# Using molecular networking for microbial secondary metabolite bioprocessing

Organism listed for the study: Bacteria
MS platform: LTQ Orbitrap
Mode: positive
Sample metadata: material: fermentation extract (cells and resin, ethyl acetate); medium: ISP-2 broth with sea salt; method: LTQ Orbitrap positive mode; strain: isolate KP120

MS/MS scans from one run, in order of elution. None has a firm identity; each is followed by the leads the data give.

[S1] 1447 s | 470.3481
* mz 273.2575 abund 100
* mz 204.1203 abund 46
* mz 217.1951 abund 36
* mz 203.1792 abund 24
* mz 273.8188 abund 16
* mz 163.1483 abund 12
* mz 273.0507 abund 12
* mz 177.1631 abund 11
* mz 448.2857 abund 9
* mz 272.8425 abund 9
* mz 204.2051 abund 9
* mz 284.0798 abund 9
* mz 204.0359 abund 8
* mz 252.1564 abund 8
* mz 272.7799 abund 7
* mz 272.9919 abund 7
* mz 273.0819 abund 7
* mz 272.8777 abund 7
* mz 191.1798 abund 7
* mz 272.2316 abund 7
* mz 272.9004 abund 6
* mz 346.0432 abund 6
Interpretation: By mass alone: 163.1483 C12H19+.

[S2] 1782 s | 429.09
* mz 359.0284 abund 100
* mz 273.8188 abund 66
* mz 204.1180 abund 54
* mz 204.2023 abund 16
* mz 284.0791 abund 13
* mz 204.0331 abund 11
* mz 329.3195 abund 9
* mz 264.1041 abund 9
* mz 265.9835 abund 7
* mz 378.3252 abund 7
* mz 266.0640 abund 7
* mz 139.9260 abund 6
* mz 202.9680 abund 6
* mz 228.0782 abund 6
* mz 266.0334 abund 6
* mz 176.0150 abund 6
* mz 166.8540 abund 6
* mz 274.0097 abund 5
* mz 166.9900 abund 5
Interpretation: Reads as siloxane background ion. (p = 0.95)

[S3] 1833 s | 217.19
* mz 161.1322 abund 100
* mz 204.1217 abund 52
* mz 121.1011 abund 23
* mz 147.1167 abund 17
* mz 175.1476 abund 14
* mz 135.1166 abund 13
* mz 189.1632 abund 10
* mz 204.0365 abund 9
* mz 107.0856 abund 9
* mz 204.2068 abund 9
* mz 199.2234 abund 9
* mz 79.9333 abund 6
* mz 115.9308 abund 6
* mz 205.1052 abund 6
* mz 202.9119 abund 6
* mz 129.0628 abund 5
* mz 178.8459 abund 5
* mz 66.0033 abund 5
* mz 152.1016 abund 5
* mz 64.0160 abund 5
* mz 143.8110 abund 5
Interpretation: Not annotated.

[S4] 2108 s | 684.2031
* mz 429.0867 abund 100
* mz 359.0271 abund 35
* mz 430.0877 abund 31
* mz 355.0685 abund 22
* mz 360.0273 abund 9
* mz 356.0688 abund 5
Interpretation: Reads as siloxane background ion. (p = 0.95)

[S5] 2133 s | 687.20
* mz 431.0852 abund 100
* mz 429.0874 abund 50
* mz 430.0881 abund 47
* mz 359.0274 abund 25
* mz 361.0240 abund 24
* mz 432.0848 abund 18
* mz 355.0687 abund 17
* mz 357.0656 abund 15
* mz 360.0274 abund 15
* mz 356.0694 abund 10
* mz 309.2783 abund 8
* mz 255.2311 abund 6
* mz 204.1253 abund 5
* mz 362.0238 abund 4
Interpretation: No confident match or formula.
